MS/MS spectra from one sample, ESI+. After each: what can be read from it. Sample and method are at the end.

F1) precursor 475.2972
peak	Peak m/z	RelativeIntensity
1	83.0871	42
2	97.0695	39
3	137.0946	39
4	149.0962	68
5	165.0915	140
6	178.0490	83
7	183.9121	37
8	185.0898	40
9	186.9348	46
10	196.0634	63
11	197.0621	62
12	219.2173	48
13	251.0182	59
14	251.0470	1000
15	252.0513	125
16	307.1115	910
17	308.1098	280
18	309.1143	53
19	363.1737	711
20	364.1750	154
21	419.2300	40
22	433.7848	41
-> Ion formula probably C28H44O4P+. This scan alone may not settle the call. tR 10.2 min.

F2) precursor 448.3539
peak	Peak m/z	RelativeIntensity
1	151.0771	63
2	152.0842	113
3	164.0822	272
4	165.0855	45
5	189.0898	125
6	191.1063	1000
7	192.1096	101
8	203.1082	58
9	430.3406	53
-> Tentative formulas, best first: C26H46N3O3+ (score 0.59, explains 48%); C24H51NO4P+ (score 0.41, explains 43%). If right, neutral C26H45N3O3, [M+H]+. Assuming C26H46N3O3+: main product ions: 430.3406 C26H44N3O2+, 191.1063 C12H15O2+, 189.0898 C12H13O2+, 164.0822 C8H10N3O+. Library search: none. tR 10.0 min.

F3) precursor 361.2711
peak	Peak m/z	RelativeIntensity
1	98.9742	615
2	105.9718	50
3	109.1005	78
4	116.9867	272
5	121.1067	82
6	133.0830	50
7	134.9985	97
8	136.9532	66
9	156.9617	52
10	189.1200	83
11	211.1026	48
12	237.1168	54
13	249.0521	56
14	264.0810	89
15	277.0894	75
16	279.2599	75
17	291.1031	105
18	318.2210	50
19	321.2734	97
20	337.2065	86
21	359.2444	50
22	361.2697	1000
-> The ion is C21H38NaO3+. This ion alone may not settle the call. tR 9.7 min.

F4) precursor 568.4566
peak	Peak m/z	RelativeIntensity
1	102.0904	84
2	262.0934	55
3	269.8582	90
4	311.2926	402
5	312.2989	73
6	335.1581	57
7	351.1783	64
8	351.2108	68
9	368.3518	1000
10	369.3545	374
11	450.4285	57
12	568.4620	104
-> Likely formula C33H61NO6 ([M+H]+, ion C33H62NO6+). This scan alone may not settle the call. tR 9.8 min.
Annotated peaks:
  102.0904 = C5H12NO+
  311.2926 = C20H39O2+
  368.3518 = C23H46NO2+
  450.4285 = C29H56NO2+
  568.4620 = C33H62NO6+ precursor
Candidates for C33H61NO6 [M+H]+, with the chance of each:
  CCCCCCCCCCCCCCCCCC(=O)OCCN1C(C)(C)CC(OC(=O)CCC(=O)O)CC1(C)C (in silico) (18%)
  none of these (82%)

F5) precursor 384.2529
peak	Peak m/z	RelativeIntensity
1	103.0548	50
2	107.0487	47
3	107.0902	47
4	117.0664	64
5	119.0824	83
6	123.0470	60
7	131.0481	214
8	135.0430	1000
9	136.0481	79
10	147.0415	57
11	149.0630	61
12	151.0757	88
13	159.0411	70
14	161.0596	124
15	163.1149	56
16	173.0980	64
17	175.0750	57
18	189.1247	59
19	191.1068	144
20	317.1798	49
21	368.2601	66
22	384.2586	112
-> The ion is C24H34NO3+. Likely class: Benzodioxoles. This scan alone may not settle the call. tR 10.1 min.
Annotated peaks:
  103.0548 = C8H7+
  107.0487 = C7H7O+
  131.0481 = C9H7O+
  135.0430 = C8H7O2+
  151.0757 = C9H11O2+
  161.0596 = C10H9O2+
  175.0750 = C11H11O2+
  191.1068 = C12H15O2+

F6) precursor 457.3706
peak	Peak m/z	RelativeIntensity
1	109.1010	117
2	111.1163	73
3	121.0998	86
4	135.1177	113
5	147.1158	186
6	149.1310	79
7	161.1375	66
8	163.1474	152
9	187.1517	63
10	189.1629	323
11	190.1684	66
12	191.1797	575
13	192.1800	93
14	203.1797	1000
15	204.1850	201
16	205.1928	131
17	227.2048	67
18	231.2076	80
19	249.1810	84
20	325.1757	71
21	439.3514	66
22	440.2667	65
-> Low-mass fragments fit 163.1474 C12H19+, 111.1163 C8H15+, 109.1010 C8H13+. Formula: undetermined. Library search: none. tR 10.4 min.

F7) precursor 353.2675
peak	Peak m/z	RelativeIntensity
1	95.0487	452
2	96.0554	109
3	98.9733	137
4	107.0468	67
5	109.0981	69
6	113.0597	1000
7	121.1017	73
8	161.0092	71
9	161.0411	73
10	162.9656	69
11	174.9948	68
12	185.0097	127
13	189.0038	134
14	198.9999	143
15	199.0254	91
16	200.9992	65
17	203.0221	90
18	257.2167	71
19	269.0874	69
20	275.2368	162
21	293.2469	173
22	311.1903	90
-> The ion is C21H37O4+. This scan alone may not settle the call. tR 10.3 min.
Annotated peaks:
  95.0487 = C6H7O+
  113.0597 = C6H9O2+
  121.1017 = C9H13+
  275.2368 = C19H31O+ loss of C2H6O3
  293.2469 = C19H33O2+ loss of C2H4O2

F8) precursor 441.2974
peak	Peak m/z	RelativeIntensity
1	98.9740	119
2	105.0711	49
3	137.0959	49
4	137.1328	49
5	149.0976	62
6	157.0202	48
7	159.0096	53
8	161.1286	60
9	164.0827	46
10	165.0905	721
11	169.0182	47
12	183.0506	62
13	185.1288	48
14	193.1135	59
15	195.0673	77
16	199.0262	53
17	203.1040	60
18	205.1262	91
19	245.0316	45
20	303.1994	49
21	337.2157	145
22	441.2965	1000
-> Ion formula probably C26H42NaO4+. tR 9.7 min.
Annotated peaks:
  137.0959 = C9H13O+
  137.1328 = C10H17+
  165.0905 = C10H13O2+
  203.1040 = C11H16NaO2+
  441.2965 = C26H42NaO4+ precursor
Candidates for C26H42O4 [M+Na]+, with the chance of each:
  11'-Carboxy-alpha-chromanol, Cc1c(C)c2c(c(C)c1O)CCC(C)(CCCC(C)CCCC(C)CCC(=O)O)O2 (40%)
  none of these (60%)

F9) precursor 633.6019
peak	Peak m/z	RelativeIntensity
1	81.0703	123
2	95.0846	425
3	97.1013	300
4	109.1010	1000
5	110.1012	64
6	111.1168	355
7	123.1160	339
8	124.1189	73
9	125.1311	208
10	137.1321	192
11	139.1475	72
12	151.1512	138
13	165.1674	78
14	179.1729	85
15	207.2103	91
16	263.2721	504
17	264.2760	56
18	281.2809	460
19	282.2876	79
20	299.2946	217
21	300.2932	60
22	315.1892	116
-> Ion formula probably C38H81O6+. This ion alone may not settle the call. tR 10.0 min.
Annotated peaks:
  81.0703 = C6H9+
  95.0846 = C7H11+
  97.1013 = C7H13+
  109.1010 = C8H13+
  111.1168 = C8H15+
  123.1160 = C9H15+
  137.1321 = C10H17+
  139.1475 = C10H19+
  207.2103 = C15H27+
  263.2721 = C19H35+
  299.2946 = C19H39O2+

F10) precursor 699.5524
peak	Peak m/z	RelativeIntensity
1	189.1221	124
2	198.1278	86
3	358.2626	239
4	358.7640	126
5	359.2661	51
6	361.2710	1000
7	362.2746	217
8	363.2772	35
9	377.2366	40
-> Ion formula probably C42H76NaO6+. tR 9.7 min.
Annotated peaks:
  361.2710 = C21H38NaO3+

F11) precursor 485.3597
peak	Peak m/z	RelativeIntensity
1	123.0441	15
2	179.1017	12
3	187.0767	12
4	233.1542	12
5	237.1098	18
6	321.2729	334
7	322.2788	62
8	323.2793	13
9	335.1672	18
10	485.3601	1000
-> Ion formula probably C29H50NaO4+. This ion alone may not settle the call. tR 9.9 min.

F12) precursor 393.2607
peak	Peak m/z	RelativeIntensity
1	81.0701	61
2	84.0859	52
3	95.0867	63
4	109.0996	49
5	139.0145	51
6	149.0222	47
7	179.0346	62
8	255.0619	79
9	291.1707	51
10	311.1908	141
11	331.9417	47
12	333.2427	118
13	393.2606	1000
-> Ion formula probably C21H38NaO5+. This scan alone may not settle the call. tR 10.4 min.

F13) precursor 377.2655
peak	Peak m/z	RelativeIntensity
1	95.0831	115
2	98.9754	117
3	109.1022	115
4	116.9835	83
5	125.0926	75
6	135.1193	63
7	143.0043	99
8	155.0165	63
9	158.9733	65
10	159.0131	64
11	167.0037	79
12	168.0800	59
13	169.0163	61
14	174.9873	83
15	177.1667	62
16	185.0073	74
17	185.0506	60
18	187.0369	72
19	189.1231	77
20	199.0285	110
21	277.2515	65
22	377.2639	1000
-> Ion formula probably C21H38NaO4+. This scan alone may not settle the call. tR 9.7 min.

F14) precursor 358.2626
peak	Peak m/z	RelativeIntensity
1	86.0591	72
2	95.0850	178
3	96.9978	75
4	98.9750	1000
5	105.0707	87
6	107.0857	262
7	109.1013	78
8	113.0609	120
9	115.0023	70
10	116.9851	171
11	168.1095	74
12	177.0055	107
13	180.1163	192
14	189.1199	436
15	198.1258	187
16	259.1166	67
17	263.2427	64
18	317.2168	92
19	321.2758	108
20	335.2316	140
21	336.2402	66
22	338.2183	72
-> Low-mass fragments fit 115.0023 C4H3O4+, 109.1013 C8H13+, 107.0857 C8H11+, 95.0850 C7H11+. Formula: undetermined. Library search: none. tR 9.6 min.

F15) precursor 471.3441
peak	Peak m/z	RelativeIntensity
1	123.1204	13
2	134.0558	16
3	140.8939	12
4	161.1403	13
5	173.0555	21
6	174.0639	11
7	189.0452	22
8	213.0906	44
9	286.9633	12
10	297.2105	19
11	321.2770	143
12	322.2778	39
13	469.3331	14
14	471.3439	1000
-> Ion formula probably C28H48NaO4+. This ion alone may not settle the call. tR 9.9 min.

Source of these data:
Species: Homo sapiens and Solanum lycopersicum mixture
Acquired on: maXis
Serum percent: 75
Material: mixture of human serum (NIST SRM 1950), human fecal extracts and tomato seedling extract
Extract: 70/30 methanol/water, SPE Oasis HLB
Project: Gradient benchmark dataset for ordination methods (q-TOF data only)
